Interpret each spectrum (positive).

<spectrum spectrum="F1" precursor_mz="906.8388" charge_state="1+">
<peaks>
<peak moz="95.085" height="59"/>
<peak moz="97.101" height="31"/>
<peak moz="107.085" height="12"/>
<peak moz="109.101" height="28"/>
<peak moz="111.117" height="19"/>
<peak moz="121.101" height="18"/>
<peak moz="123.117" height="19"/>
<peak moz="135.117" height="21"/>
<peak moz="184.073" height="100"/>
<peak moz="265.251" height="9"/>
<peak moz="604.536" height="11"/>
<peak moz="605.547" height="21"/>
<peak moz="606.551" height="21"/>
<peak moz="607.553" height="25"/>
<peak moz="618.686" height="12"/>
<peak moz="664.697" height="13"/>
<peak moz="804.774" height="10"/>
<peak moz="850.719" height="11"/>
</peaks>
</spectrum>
By mass alone: 135.117 C10H15+, 123.117 C9H15+, 121.101 C9H13+, 111.117 C8H15+, 109.101 C8H13+, 107.085 C8H11+, 97.101 C7H13+, 95.085 C7H11+. No confident formula. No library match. RT = 4291 s

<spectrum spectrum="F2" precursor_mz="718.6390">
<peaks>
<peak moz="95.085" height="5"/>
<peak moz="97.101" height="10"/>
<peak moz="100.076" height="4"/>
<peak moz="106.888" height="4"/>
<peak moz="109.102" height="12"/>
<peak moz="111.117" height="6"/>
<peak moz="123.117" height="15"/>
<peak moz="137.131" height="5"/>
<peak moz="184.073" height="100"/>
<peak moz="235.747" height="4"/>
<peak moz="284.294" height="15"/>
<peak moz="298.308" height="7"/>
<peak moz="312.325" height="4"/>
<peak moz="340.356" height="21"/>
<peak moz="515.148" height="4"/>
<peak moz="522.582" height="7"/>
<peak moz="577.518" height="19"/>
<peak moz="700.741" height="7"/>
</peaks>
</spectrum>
By mass alone: 123.117 C9H15+, 111.117 C8H15+, 109.102 C8H13+, 97.101 C7H13+. No confident formula. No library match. RT = 4294 s

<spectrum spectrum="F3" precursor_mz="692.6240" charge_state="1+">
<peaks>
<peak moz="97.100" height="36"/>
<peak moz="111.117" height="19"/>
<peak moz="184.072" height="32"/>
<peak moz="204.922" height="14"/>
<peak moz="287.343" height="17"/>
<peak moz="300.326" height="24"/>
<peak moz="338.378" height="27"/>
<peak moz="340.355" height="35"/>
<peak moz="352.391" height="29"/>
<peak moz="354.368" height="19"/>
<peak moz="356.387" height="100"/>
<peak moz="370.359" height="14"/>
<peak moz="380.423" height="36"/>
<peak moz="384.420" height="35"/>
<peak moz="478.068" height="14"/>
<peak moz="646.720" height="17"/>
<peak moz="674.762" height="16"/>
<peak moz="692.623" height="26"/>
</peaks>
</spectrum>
By mass alone: 111.117 C8H15+, 97.100 C7H13+. No confident formula. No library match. RT = 4297 s

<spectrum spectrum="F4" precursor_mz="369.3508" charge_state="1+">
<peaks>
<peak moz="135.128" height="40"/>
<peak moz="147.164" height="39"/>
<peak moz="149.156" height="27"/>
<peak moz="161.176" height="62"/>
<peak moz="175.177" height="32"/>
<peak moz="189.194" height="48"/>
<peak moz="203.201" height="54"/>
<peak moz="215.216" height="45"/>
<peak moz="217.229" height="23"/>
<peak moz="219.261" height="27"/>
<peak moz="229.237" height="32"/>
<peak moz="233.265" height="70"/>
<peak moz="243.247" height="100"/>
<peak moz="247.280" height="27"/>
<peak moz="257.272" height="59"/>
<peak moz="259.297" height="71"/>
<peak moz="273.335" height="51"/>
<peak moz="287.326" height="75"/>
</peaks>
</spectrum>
Ion formula C27H45+; adduct and structure open. This scan alone may not settle the call. Much of the strong signal is not assigned to this ion. RT = 4300 s

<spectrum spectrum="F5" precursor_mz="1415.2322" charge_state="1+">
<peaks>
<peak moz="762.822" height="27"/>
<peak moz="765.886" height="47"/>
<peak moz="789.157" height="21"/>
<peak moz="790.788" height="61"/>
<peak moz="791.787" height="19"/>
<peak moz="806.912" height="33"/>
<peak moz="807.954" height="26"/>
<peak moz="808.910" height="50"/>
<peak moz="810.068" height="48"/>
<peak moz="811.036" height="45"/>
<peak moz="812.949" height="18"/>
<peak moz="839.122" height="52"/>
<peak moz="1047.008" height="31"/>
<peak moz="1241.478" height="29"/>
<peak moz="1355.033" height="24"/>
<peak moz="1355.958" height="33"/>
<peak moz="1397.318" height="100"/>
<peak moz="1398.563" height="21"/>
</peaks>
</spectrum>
Ion formula probably C98H160NO4+. Another ion of the same compound would help confirm this. Much of the strong signal is not assigned to this ion. RT = 4301 s

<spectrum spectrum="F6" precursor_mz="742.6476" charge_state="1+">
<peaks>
<peak moz="95.086" height="69" annotation="C7H11+"/>
<peak moz="97.101" height="58" annotation="C7H13+"/>
<peak moz="109.101" height="92" annotation="C8H13+"/>
<peak moz="111.117" height="65" annotation="C8H15+"/>
<peak moz="121.101" height="44" annotation="C9H13+"/>
<peak moz="123.117" height="100" annotation="C9H15+"/>
<peak moz="125.132" height="25" annotation="C9H17+"/>
<peak moz="135.117" height="22" annotation="C10H15+"/>
<peak moz="137.132" height="52" annotation="C10H17+"/>
<peak moz="151.148" height="57" annotation="C11H19+"/>
<peak moz="420.455" height="57" annotation="C29H58N+"/>
<peak moz="611.684" height="33"/>
<peak moz="612.682" height="45"/>
<peak moz="630.690" height="57"/>
<peak moz="648.949" height="22"/>
<peak moz="701.758" height="41"/>
<peak moz="725.761" height="73"/>
<peak moz="726.789" height="40"/>
</peaks>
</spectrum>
Ion formula probably C51H84NO2+. This scan alone may not settle the call. Estimated probability 0.74. RT = 4303 s

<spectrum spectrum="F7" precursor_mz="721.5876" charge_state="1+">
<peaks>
<peak moz="352.344" height="2"/>
<peak moz="353.279" height="100" annotation="C23H38NaO+"/>
<peak moz="354.177" height="2"/>
<peak moz="356.405" height="16"/>
<peak moz="357.354" height="3"/>
<peak moz="702.870" height="5"/>
<peak moz="703.866" height="11"/>
<peak moz="704.951" height="5"/>
</peaks>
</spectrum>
Tentatively the lipid CE 22:5 (C49H78O2, [M+Na]+). This scan alone may not settle the call. Estimated probability 0.53. RT = 4307 s

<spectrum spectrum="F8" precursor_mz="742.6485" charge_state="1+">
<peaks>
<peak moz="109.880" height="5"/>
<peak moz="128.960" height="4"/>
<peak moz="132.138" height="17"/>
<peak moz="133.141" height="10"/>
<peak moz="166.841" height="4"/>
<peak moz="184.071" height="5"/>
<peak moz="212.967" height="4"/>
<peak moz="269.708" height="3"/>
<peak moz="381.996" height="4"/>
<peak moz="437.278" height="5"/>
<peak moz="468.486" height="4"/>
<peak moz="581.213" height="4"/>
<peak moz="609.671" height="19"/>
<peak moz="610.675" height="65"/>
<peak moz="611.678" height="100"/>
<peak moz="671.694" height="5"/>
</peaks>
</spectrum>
Ion formula probably C51H84NO2+. This scan alone may not settle the call. Much of the strong signal is not assigned to this ion. RT = 4307 s

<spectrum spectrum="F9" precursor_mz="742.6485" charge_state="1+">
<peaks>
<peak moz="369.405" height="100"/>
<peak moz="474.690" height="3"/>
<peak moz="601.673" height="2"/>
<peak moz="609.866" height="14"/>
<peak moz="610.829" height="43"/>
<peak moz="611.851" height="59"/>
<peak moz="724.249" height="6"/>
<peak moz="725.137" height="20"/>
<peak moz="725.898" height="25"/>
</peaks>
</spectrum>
Ion formula probably C51H84NO2+. This scan alone may not settle the call. Much of the strong signal is not assigned to this ion. RT = 4308 s

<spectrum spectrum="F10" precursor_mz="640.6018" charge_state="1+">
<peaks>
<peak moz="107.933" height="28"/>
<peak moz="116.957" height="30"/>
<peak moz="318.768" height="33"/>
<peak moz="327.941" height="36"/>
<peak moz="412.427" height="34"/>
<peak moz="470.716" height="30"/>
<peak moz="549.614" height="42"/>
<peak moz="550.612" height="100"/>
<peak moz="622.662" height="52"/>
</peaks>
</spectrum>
Ion formula probably C43H78NO2+. This scan alone may not settle the call. RT = 4308 s

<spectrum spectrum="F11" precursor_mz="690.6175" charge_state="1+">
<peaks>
<peak moz="95.086" height="58" annotation="C7H11+"/>
<peak moz="97.101" height="66" annotation="C7H13+"/>
<peak moz="106.933" height="37"/>
<peak moz="109.101" height="100" annotation="C8H13+"/>
<peak moz="111.117" height="86" annotation="C8H15+"/>
<peak moz="115.955" height="25"/>
<peak moz="123.117" height="54" annotation="C9H15+"/>
<peak moz="168.205" height="30"/>
<peak moz="322.288" height="29"/>
<peak moz="356.376" height="58"/>
<peak moz="366.372" height="62" annotation="C24H48NO+"/>
<peak moz="396.037" height="35"/>
<peak moz="420.462" height="41"/>
<peak moz="421.446" height="36"/>
<peak moz="437.058" height="29"/>
<peak moz="514.088" height="33"/>
<peak moz="661.730" height="64"/>
</peaks>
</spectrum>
Ion formula probably C47H80NO2+. Estimated probability 0.60. RT = 4309 s

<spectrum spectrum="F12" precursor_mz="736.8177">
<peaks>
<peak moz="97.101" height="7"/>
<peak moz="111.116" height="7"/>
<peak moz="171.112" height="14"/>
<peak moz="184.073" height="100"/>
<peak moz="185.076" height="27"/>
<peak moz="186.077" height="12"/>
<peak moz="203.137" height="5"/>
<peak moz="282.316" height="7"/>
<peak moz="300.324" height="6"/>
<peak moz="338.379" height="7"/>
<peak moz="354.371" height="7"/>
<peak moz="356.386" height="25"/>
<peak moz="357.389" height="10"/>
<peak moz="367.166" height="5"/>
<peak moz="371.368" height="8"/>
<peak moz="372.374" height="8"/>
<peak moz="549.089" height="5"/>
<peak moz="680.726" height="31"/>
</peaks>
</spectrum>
By mass alone: 111.116 C8H15+, 97.101 C7H13+. No confident formula. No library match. RT = 4310 s

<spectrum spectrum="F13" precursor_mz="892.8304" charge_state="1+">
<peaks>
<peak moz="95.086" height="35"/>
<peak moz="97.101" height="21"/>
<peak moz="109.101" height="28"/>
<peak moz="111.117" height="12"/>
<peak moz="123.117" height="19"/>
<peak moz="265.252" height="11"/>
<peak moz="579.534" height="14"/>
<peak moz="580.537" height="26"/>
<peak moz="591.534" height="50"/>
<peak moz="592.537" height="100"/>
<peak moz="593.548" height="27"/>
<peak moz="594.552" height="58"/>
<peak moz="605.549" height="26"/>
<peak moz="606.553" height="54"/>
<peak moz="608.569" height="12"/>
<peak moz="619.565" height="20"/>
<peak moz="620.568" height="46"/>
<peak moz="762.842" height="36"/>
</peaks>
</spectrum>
Ion formula C56H110NO6+; adduct and structure open. RT = 4313 s

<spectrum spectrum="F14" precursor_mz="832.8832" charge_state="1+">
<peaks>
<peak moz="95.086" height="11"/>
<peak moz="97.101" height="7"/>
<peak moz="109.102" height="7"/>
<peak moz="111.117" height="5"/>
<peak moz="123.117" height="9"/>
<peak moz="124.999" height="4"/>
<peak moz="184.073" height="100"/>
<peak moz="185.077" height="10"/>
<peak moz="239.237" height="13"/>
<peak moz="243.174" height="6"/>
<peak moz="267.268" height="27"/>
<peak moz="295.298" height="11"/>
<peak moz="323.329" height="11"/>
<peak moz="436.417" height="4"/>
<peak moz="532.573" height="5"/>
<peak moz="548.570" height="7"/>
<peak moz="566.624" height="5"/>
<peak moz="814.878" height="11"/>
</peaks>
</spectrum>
By mass alone: 123.117 C9H15+, 109.102 C8H13+, 97.101 C7H13+, 95.086 C7H11+. No confident formula. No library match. RT = 4313 s

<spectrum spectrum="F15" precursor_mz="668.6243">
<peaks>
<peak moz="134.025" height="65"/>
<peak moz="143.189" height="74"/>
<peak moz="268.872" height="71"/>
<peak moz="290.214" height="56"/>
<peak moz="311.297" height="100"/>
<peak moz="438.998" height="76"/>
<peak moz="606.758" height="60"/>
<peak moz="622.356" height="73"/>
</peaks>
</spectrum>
Ion formula probably C45H80NO2+. What was isolated is the M+2 isotope of that ion. RT = 4317 s

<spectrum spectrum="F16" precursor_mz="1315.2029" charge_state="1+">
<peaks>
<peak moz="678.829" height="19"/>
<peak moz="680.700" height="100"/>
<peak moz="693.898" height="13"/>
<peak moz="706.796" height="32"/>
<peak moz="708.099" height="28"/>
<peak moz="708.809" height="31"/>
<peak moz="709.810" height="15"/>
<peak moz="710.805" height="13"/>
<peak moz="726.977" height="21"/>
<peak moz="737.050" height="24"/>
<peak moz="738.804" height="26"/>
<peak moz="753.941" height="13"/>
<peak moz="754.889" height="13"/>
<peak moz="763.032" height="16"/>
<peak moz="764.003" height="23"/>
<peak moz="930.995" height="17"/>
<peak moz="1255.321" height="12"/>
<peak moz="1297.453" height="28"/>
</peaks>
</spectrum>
Ion formula probably C90H156NO4+. Another ion of the same compound would help confirm this. Much of the strong signal is not assigned to this ion. RT = 4320 s

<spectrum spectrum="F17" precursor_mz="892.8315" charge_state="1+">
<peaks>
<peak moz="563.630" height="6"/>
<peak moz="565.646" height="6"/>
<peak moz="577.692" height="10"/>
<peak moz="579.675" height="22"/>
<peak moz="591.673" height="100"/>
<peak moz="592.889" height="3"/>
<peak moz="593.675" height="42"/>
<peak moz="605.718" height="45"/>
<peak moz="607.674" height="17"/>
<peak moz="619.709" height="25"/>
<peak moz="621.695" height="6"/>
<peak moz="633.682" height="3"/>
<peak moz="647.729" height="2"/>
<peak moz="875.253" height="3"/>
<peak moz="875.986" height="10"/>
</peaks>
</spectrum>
Ion formula probably C56H110NO6+. RT = 4321 s

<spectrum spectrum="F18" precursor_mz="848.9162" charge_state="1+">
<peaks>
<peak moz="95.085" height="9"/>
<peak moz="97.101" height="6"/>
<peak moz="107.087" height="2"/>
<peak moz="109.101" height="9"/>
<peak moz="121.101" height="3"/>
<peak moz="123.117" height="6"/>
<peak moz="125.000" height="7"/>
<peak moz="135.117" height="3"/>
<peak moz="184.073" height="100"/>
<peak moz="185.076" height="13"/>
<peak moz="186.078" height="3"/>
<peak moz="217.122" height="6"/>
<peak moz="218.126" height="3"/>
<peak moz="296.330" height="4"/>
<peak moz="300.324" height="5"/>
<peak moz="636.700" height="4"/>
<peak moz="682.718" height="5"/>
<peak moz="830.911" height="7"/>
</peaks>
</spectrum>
By mass alone: 123.117 C9H15+, 109.101 C8H13+, 97.101 C7H13+, 95.085 C7H11+. No confident formula. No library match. RT = 4321 s

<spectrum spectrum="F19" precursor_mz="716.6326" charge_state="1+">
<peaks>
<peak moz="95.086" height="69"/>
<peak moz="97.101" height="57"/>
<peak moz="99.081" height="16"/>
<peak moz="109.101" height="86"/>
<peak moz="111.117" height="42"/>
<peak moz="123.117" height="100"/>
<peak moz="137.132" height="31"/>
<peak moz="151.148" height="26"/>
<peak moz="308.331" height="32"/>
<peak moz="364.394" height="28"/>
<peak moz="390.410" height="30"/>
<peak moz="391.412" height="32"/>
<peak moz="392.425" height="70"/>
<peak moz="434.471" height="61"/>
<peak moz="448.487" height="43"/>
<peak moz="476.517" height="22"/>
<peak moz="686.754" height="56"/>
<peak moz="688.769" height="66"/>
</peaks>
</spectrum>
By mass alone: 151.148 C11H19+, 137.132 C10H17+, 123.117 C9H15+, 111.117 C8H15+, 109.101 C8H13+, 99.081 C6H11O+, 97.101 C7H13+, 95.086 C7H11+. Ranked ion formulas (unconfirmed): C49H82NO2+ (score 0.41, explains 84%). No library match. RT = 4325 s

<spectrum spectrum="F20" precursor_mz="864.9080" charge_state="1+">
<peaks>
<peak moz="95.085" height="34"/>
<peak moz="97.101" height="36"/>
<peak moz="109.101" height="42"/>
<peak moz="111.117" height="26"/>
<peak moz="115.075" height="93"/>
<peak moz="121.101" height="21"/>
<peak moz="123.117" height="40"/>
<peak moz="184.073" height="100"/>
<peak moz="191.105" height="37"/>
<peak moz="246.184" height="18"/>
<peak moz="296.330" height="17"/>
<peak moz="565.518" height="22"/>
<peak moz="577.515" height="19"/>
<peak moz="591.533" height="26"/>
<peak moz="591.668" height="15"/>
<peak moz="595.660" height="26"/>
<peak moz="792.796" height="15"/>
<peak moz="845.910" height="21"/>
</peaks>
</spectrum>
By mass alone: 123.117 C9H15+, 121.101 C9H13+, 111.117 C8H15+, 109.101 C8H13+, 97.101 C7H13+, 95.085 C7H11+. No confident formula. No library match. RT = 4326 s

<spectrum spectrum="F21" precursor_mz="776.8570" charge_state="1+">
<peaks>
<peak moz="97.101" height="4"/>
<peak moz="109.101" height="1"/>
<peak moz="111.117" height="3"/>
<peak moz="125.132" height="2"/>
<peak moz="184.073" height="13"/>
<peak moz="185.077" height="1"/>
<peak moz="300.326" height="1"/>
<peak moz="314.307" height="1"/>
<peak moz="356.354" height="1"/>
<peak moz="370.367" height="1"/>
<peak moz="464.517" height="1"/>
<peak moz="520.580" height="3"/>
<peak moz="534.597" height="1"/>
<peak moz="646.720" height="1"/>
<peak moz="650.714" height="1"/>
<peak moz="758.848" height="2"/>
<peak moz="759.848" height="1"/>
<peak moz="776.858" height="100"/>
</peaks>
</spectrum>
Losses from the precursor: H2O to 758.848. By mass alone: 125.132 C9H17+, 111.117 C8H15+, 97.101 C7H13+. No confident formula. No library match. RT = 4337 s

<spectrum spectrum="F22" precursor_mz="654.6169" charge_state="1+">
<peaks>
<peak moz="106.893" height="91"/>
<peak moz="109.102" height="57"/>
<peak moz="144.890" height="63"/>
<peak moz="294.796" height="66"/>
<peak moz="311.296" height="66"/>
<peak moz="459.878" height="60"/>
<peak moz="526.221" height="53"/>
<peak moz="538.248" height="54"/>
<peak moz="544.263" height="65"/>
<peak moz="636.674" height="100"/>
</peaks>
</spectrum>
Ion formula probably C44H80NO2+. This scan alone may not settle the call. RT = 4339 s

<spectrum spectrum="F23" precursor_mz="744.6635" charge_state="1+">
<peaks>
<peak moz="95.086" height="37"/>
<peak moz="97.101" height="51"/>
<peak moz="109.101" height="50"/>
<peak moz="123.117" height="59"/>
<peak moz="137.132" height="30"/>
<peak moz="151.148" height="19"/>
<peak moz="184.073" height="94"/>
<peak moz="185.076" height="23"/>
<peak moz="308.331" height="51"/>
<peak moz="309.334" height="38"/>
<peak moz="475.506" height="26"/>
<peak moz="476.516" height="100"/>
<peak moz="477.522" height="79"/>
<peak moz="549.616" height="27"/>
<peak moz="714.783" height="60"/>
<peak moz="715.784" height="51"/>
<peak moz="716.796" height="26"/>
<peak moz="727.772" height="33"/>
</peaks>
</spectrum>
By mass alone: 151.148 C11H19+, 137.132 C10H17+, 123.117 C9H15+, 109.101 C8H13+, 97.101 C7H13+, 95.086 C7H11+. No confident formula. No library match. RT = 4340 s

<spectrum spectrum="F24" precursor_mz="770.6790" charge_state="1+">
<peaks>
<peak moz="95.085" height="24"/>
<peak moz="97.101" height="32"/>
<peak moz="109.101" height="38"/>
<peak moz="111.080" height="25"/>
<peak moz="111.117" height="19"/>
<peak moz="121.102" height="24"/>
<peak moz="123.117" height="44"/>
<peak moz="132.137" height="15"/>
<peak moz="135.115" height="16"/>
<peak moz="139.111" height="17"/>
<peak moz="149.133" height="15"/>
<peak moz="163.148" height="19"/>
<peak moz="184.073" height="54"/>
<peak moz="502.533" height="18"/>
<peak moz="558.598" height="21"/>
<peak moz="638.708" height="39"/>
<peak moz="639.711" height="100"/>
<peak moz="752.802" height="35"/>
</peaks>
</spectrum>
By mass alone: 163.148 C12H19+, 149.133 C11H17+, 123.117 C9H15+, 121.102 C9H13+, 111.117 C8H15+, 109.101 C8H13+, 97.101 C7H13+, 95.085 C7H11+. No confident formula. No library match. RT = 4344 s

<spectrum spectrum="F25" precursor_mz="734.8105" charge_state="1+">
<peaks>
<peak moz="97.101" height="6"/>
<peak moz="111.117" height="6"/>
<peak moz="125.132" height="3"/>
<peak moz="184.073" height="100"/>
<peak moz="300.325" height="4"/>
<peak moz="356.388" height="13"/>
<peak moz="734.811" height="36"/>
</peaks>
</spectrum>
By mass alone: 111.117 C8H15+, 97.101 C7H13+. No confident formula. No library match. RT = 4345 s

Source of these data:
Sample origin: Homo sapiens
Instrument: LTQ Orbitrap Velos
Study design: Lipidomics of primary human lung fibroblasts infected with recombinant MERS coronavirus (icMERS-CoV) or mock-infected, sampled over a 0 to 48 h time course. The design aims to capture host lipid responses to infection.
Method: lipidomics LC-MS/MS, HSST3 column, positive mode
Time: 36 h
Material: primary lung fibroblasts
Treatment: icMERS-CoV infection
Project: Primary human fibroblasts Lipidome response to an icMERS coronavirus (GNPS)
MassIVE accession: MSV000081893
